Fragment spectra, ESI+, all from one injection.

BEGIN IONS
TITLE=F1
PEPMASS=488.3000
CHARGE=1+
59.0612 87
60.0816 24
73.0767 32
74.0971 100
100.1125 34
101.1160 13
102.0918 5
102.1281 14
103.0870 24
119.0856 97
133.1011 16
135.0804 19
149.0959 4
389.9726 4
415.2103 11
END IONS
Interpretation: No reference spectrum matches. No confident formula. By mass alone: 135.0804 C9H11O+, 133.1011 C10H13+, 119.0856 C9H11+, 103.0870 C4H11N2O+, 102.1281 C6H16N+, 102.0918 C5H12NO+, 100.1125 C6H14N+, 74.0971 C4H12N+, 73.0767 C3H9N2+. Eluted at 2.3 min.

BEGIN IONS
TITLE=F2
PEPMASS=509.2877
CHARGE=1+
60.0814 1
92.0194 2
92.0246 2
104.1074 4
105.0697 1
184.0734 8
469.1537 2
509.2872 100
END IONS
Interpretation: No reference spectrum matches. No confident formula. By mass alone: 105.0697 C8H9+, 104.1074 C5H14NO+, 92.0246 C4H2N3+, 60.0814 C3H10N+. Eluted at 3.0 min.

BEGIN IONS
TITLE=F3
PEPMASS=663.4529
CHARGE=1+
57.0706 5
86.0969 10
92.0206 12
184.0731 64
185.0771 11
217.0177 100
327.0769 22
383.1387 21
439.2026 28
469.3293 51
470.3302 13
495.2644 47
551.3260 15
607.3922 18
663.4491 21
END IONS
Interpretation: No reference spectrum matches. No confident formula. Losses from the precursor: C4H8 to 607.3922. By mass alone: 86.0969 C5H12N+. Eluted at 9.4 min.

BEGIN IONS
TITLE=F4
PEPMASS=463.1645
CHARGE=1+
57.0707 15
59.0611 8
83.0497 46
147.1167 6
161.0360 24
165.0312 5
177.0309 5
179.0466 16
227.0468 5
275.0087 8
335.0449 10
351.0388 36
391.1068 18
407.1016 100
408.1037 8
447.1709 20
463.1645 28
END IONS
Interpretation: Likely formula C20H32O8P2 ([M+H]+, ion C20H33O8P2+). Eluted at 3.0 min.

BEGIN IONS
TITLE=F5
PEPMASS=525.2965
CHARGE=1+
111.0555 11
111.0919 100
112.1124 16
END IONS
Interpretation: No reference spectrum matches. Tentative formulas, best first: C30H41N2O6+ (83% of fragment height). By mass alone: 112.1124 C7H14N+, 111.0919 C6H11N2+, 111.0555 C5H7N2O+. Eluted at 2.2 min.

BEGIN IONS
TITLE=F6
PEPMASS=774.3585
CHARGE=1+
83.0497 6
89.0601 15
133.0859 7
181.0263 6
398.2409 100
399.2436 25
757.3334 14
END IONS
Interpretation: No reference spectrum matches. No confident formula. Losses from the precursor: NH3 to 757.3334. By mass alone: 133.0859 C6H13O3+, 89.0601 C4H9O2+, 83.0497 C5H7O+. Eluted at 2.1 min.

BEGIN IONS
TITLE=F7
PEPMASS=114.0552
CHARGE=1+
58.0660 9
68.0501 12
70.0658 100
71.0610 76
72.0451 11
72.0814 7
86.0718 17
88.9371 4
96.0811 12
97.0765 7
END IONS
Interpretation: Best ion formula, uncertain: C5H8NO2+. Eluted at 1.6 min.
Peaks: 58.0660: C3H8N+ loss of C2O2; 68.0501: C4H6N+ loss of CH2O2; 70.0658: C4H8N+ loss of CO2; 72.0451: C3H6NO+ loss of C2H2O

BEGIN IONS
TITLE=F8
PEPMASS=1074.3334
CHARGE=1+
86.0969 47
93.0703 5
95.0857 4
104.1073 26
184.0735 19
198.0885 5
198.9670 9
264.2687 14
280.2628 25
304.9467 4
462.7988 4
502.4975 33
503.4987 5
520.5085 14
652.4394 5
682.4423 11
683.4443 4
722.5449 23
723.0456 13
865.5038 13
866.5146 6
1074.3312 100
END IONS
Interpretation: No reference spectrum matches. No confident formula. By mass alone: 104.1073 C5H14NO+, 95.0857 C7H11+, 93.0703 C7H9+, 86.0969 C5H12N+. Eluted at 13.4 min.

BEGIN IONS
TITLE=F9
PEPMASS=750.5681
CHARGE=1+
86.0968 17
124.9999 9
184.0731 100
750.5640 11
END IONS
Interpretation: Ion formula C40H81NO9P+; adduct and structure open. Class: Glycerophospholipids. Eluted at 13.0 min.
Peaks: 86.0968: C5H12N+; 124.9999: C2H6O4P+; 184.0731: C5H15NO4P+; 750.5640: C40H81NO9P+ (precursor)

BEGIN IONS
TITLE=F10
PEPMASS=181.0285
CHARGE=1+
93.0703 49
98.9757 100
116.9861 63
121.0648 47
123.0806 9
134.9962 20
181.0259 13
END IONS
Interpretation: Reads as inorganic or metal-containing ion. Eluted at 2.4 min.

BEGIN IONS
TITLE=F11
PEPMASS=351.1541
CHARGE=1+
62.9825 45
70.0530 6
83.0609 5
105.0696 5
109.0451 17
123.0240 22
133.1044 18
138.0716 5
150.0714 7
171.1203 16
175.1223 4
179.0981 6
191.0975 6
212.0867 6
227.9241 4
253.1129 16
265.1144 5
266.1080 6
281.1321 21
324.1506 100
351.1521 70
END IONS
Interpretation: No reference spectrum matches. No confident formula. By mass alone: 105.0696 C8H9+, 83.0609 C4H7N2+. Eluted at 8.9 min.

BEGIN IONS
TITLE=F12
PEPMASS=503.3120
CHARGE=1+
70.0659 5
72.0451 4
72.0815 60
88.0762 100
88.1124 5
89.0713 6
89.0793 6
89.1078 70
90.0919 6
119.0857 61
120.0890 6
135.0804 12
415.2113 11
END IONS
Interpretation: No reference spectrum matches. Tentative formulas, best first: C28H43N2O6+ (85% of fragment height). By mass alone: 135.0804 C9H11O+, 119.0857 C9H11+, 90.0919 C4H12NO+, 89.1078 C4H13N2+, 89.0713 C3H9N2O+, 88.1124 C5H14N+, 88.0762 C4H10NO+, 72.0815 C4H10N+. Eluted at 2.1 min.

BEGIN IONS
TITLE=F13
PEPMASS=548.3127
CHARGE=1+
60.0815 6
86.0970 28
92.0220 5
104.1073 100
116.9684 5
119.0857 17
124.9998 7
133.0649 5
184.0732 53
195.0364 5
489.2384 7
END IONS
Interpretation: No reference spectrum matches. No confident formula. By mass alone: 119.0857 C9H11+, 104.1073 C5H14NO+, 86.0970 C5H12N+. Eluted at 4.5 min.

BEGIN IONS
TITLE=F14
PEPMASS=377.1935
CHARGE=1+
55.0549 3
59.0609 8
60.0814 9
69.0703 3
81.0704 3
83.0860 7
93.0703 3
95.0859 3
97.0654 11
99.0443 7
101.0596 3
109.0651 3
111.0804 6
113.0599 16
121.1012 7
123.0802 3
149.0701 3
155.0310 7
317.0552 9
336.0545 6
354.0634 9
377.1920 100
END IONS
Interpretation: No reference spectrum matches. No confident formula. By mass alone: 121.1012 C9H13+, 113.0599 C6H9O2+, 111.0804 C7H11O+, 109.0651 C7H9O+, 101.0596 C5H9O2+, 99.0443 C5H7O2+, 97.0654 C6H9O+, 95.0859 C7H11+, 93.0703 C7H9+, 83.0860 C6H11+, 81.0704 C6H9+, 69.0703 C5H9+, 60.0814 C3H10N+, 59.0609 C2H7N2+, 55.0549 C4H7+. Eluted at 1.9 min.

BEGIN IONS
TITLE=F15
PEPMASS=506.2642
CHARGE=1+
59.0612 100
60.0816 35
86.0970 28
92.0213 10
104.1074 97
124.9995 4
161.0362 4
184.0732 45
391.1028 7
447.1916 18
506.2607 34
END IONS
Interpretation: Ion formula C22H46KNO7P+; adduct and structure open. Class: Glycerophospholipids. Eluted at 3.0 min.
Peaks: 60.0816: C3H10N+; 86.0970: C5H12N+; 104.1074: C5H14NO+; 447.1916: C19H37KO7P+ loss of C3H9N; 506.2607: C22H46KNO7P+ (precursor)

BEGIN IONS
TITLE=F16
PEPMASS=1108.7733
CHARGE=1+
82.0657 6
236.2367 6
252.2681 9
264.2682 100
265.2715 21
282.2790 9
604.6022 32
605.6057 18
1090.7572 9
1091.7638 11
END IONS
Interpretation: Ion formula C58H110NO18+; adduct and structure open. Eluted at 15.7 min.

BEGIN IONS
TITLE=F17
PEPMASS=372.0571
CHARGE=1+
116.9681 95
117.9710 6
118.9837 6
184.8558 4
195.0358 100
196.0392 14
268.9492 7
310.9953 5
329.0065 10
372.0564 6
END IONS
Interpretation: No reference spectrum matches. Tentative formulas, best first: C16H16FKN3O2S+ (73% of fragment height). Top candidate: [M+K]+ of C16H16FN3O2S. Eluted at 13.7 min.

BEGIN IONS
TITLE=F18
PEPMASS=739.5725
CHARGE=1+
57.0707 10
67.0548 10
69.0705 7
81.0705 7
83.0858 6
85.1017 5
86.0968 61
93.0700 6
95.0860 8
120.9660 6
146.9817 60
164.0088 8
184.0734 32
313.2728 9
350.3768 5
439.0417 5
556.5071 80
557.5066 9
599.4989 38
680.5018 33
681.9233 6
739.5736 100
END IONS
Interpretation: Probably SM 35:1;O2, C40H81N2O6P, as [M+Na]+. Another ion of the same compound would help confirm this. Eluted at 14.3 min.
Peaks: 57.0707: C4H9+; 67.0548: C5H7+; 69.0705: C5H9+; 81.0705: C6H9+; 83.0858: C6H11+; 85.1017: C6H13+; 86.0968: C5H12N+; 93.0700: C7H9+; 95.0860: C7H11+; 146.9817: C2H5NaO4P+; 164.0088: C2H8NNaO4P+; 556.5071: C35H67NNaO2+; 680.5018: C37H72NNaO6P+ loss of C3H9N; 739.5736: C40H81N2NaO6P+ (precursor)

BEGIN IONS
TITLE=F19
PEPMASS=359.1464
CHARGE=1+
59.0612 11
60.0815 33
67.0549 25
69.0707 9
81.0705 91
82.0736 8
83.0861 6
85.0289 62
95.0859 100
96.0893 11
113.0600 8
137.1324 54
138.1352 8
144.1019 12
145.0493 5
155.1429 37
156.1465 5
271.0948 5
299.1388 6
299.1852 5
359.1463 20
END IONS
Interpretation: Best ion formula, uncertain: C18H24NaO6+. Eluted at 1.9 min.
Peaks: 67.0549: C5H7+; 69.0707: C5H9+; 81.0705: C6H9+; 83.0861: C6H11+; 85.0289: C4H5O2+; 95.0859: C7H11+; 113.0600: C6H9O2+; 137.1324: C10H17+; 145.0493: C6H9O4+; 155.1429: C10H19O+; 271.0948: C14H16NaO4+ loss of C4H8O2; 359.1463: C18H24NaO6+ (precursor)

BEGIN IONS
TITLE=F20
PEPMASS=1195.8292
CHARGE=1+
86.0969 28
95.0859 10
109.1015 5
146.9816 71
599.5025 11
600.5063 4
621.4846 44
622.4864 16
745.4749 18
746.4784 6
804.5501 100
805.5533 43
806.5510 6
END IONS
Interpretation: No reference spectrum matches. No confident formula. By mass alone: 95.0859 C7H11+, 86.0969 C5H12N+. Eluted at 12.3 min.

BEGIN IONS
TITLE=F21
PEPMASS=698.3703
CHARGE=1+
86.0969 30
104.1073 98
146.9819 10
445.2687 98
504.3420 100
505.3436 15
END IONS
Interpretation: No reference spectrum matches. No confident formula. By mass alone: 104.1073 C5H14NO+, 86.0969 C5H12N+. Eluted at 4.4 min.

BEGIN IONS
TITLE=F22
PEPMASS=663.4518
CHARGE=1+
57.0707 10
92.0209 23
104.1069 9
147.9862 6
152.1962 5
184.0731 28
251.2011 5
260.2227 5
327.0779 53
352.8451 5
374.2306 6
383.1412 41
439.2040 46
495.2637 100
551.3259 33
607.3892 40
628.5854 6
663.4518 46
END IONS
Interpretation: Best ion formula, uncertain: C42H64O4P+. This spectrum alone may not be enough to confirm it. Eluted at 4.1 min.

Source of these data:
Instrument: Q-Exactive MS
Study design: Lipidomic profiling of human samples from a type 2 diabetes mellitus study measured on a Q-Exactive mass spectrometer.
This injection: run type: pooled QC
Data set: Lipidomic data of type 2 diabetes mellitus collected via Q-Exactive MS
